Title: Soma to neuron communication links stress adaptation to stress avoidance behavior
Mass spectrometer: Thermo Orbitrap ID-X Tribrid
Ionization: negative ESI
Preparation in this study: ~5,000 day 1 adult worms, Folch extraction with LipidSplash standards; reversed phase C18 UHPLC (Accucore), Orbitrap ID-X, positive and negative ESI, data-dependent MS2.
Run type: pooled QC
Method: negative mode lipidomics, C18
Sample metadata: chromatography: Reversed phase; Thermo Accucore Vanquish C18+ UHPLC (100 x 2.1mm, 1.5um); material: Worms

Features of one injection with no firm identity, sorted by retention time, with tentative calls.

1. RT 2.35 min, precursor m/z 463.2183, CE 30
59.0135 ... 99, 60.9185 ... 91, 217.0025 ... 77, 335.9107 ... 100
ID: The ion is C21H35O11-. This ion alone may not settle the call. Much of the strong signal is not assigned to this ion. The spectrum may be mixed.

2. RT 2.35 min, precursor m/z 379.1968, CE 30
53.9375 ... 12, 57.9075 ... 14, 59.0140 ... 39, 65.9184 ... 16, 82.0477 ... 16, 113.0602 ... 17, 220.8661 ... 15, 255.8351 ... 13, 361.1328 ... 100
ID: Best ion formula, uncertain: C17H31O9-. Much of the strong signal is not assigned to this ion. The spectrum may be mixed.

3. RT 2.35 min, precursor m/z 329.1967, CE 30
59.0138 ... 100 C2H3O2-, 87.0089 ... 33 C3H3O3-, 143.0717 ... 41 C7H11O3- (loss of C10H18O3)
ID: Best ion formula, uncertain: C17H29O6-. The spectrum may be mixed.

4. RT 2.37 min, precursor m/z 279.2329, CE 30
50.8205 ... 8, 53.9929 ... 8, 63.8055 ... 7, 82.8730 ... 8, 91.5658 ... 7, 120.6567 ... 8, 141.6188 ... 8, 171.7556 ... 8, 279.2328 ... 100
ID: Best ion formula, uncertain: C18H31O2-. This ion alone may not settle the call.

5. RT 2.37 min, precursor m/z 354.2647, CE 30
59.0138 ... 100 C2H3O2-, 108.4551 ... 6, 125.7040 ... 5, 147.7362 ... 6, 258.9330 ... 6
ID: The ion is C20H36NO4-. A better scan would help confirm this.

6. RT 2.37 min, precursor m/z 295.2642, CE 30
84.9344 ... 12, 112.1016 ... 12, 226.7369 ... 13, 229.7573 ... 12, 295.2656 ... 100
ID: The ion is C19H35O2-. A better scan would help confirm this. The spectrum may be mixed.

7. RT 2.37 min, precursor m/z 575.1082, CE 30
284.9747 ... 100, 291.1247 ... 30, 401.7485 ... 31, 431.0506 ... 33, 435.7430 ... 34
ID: Reads as inorganic or metal-containing ion. The spectrum may be mixed.

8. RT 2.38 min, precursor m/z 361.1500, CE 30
59.0137 ... 100 C2H3O2-, 62.7780 ... 16, 64.3698 ... 22, 334.3220 ... 18
ID: Best ion formula, uncertain: C16H25O9-. A better scan would help confirm this. The spectrum may be mixed.

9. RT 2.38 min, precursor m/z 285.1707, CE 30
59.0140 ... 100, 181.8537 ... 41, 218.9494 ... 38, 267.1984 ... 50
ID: Best ion formula, uncertain: C15H25O5-. A better scan would help confirm this. The spectrum may be mixed.

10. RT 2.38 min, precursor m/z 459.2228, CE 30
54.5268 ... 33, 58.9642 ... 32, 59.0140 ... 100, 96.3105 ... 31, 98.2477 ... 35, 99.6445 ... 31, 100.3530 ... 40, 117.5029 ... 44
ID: Best ion formula, uncertain: C22H35O10-. This ion alone may not settle the call. Much of the strong signal is not assigned to this ion. The spectrum may be mixed.

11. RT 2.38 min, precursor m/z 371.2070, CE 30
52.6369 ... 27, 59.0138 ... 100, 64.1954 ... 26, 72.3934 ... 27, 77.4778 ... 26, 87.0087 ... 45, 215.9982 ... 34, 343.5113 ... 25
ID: The ion is C19H31O7-. Much of the strong signal is not assigned to this ion. The spectrum may be mixed.

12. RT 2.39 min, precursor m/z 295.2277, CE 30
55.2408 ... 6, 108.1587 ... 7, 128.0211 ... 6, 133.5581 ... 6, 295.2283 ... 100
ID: Best ion formula, uncertain: C18H31O3-. A better scan would help confirm this.

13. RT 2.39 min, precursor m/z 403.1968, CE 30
51.3165 ... 26, 59.0139 ... 100 C2H3O2-, 97.0660 ... 34 C6H9O-, 111.5492 ... 27, 166.4734 ... 31, 364.0393 ... 27
ID: Best ion formula, uncertain: C19H31O9-. The spectrum may be mixed.

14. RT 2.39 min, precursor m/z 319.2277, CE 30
50.3778 ... 20, 59.0137 ... 100 C2H3O2-, 70.3848 ... 22, 166.4662 ... 21, 319.2296 ... 87 C20H31O3- (precursor)
ID: The ion is C20H31O3-. A better scan would help confirm this. The spectrum may be mixed.

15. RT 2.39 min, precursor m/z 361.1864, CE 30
59.0138 ... 100 C2H3O2-, 94.1324 ... 22, 97.0668 ... 31 C6H9O-, 112.9979 ... 24, 173.0436 ... 24, 290.9298 ... 23
ID: Best ion formula, uncertain: C17H29O8-. The spectrum may be mixed.
